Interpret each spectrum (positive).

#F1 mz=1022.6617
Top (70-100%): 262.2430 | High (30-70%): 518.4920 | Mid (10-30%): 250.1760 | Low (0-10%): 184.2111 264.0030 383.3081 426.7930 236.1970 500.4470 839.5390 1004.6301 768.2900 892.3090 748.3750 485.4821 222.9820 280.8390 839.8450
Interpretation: Best ion formula, uncertain: C52H96NO18+. Much of the strong signal is not assigned to this ion. It comes off at 22.4 min.

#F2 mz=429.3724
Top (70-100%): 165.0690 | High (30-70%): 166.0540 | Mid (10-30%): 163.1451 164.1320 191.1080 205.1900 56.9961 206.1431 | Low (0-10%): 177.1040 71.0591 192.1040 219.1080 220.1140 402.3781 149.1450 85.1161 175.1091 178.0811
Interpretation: Best ion formula, uncertain: C29H49O2+. It comes off at 22.4 min.

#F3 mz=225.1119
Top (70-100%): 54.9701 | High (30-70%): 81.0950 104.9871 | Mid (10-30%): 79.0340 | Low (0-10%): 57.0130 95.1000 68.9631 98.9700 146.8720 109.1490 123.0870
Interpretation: Composition C12H17O4+; not identified further. A better scan would help confirm this. Much of the strong signal is not assigned to this ion. It comes off at 22.4 min.

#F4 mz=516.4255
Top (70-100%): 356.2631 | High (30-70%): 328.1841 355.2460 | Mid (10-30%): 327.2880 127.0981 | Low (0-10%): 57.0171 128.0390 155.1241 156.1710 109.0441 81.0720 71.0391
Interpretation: Composition C29H58NO6+; not identified further. A better scan would help confirm this. Much of the strong signal is not assigned to this ion. It comes off at 22.4 min.

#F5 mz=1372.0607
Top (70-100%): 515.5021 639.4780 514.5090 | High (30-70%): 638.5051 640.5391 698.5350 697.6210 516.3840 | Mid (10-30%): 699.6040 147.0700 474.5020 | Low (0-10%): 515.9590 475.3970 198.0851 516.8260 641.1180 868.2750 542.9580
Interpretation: Best ion formula, uncertain: C74H150N4NaO12P2+. Another ion of the same compound would help confirm this. Much of the strong signal is not assigned to this ion. It comes off at 22.4 min.

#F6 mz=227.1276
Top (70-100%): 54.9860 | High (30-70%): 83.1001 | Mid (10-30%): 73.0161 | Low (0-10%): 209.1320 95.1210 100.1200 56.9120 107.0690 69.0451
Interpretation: Composition C12H19O4+; not identified further. A better scan would help confirm this. Much of the strong signal is not assigned to this ion. It comes off at 22.4 min.

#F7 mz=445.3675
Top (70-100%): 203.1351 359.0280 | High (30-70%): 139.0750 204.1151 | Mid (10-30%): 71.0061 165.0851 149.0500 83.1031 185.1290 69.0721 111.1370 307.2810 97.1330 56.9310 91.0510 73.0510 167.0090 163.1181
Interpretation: Reads as siloxane background ion. A better scan would help confirm this. (p = 0.93). It comes off at 22.4 min.

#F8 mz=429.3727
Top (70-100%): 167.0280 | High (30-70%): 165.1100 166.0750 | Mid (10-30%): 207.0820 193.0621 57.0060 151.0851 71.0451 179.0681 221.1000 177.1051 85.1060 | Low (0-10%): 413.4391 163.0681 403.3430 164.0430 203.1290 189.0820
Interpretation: Best ion formula, uncertain: C29H49O2+. A better scan would help confirm this. Much of the strong signal is not assigned to this ion. It comes off at 22.4 min.

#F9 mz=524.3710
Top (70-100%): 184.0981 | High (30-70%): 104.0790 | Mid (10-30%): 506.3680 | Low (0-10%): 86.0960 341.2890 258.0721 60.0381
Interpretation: Composition C26H55NO7P+; not identified further. A better scan would help confirm this. It comes off at 22.4 min.

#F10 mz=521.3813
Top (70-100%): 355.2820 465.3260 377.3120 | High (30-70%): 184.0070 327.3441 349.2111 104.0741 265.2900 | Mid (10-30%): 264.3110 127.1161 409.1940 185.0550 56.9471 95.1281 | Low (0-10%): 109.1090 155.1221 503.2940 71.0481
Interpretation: Composition C29H54NaO6+; not identified further. A better scan would help confirm this. It comes off at 22.4 min.

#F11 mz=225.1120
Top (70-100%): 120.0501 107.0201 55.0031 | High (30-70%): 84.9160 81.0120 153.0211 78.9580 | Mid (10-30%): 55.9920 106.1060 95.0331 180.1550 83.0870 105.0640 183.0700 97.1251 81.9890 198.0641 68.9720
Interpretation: Composition C12H17O4+; not identified further. A better scan would help confirm this. Much of the strong signal is not assigned to this ion. It comes off at 22.4 min.

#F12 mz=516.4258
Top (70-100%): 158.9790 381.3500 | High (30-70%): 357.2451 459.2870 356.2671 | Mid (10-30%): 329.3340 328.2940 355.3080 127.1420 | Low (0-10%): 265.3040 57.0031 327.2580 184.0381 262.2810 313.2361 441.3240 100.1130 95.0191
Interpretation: Best ion formula, uncertain: C29H58NO6+. It comes off at 22.4 min.

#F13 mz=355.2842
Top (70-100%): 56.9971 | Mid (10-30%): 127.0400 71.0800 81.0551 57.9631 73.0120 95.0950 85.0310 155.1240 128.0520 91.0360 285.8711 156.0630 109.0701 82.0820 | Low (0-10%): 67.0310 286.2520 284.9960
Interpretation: Best ion formula, uncertain: C21H39O4+. Much of the strong signal is not assigned to this ion. It comes off at 22.4 min.

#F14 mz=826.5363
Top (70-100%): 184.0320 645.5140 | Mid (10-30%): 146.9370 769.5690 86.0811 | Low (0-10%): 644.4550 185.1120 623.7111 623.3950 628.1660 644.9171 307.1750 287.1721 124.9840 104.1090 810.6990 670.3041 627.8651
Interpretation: Composition C46H78NNaO8P+; not identified further. A better scan would help confirm this. It comes off at 22.4 min.

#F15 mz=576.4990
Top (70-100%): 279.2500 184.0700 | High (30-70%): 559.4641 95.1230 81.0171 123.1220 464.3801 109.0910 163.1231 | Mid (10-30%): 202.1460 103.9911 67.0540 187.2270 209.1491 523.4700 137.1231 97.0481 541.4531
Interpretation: No formula scored well. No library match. It comes off at 22.4 min.

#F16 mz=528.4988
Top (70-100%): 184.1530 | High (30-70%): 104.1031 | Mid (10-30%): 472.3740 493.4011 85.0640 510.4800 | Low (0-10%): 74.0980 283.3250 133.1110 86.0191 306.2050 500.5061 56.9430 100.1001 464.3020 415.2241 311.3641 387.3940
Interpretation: Best ion formula, uncertain: C32H66NO4+. Much of the strong signal is not assigned to this ion. It comes off at 22.4 min.

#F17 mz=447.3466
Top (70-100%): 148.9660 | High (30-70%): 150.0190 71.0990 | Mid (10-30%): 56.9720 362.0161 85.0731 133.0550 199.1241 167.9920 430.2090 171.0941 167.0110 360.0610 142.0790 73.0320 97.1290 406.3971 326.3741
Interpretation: Composition C28H47O4+; not identified further. A better scan would help confirm this. Much of the strong signal is not assigned to this ion. It comes off at 22.4 min.

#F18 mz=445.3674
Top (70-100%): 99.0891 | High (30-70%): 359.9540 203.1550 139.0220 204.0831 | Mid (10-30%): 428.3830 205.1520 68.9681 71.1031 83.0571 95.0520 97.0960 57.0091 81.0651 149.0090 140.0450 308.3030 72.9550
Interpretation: Reads as siloxane background ion. A better scan would help confirm this. (p = 0.93). It comes off at 22.4 min.

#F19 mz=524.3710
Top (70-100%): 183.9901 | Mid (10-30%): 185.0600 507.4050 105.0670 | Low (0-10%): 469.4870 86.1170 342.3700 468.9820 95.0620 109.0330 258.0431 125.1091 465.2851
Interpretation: Best ion formula, uncertain: C26H55NO7P+. A better scan would help confirm this. Much of the strong signal is not assigned to this ion. It comes off at 22.4 min.

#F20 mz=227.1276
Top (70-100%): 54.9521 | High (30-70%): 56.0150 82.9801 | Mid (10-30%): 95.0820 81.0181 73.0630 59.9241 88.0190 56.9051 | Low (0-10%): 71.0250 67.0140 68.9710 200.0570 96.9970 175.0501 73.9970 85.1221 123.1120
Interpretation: Composition C12H19O4+; not identified further. A better scan would help confirm this. Much of the strong signal is not assigned to this ion. It comes off at 22.4 min.

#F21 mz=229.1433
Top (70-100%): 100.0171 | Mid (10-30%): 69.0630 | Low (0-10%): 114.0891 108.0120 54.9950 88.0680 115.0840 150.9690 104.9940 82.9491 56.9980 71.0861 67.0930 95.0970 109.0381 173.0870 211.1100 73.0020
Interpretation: Best ion formula, uncertain: C12H21O4+. Another ion of the same compound would help confirm this. Much of the strong signal is not assigned to this ion. It comes off at 22.4 min.

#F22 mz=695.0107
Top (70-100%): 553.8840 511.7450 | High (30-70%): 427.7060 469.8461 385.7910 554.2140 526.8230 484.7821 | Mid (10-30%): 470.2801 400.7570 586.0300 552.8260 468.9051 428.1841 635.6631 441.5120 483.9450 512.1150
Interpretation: Reads as inorganic or metal-containing ion. (p = 0.65). It comes off at 22.4 min.

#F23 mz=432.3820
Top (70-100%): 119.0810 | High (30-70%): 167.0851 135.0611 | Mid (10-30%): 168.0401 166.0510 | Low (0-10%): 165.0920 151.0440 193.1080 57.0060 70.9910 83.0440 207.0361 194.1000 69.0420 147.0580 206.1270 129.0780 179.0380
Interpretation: No formula scored well. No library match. It comes off at 22.4 min.

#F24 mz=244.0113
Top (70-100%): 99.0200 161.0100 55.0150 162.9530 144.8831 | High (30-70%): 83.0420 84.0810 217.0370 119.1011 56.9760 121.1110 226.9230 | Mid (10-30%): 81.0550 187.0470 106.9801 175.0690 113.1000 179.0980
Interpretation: No formula scored well. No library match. It comes off at 22.4 min.

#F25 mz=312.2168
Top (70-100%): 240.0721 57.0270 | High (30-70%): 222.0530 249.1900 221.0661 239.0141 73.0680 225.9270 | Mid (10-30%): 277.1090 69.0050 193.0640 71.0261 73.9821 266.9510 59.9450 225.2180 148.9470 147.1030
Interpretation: Best ion formula, uncertain: C17H30NO4+. Much of the strong signal is not assigned to this ion. It comes off at 22.4 min.

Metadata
Organism: Homo sapiens
MS platform: Orbitrap Eclipse
This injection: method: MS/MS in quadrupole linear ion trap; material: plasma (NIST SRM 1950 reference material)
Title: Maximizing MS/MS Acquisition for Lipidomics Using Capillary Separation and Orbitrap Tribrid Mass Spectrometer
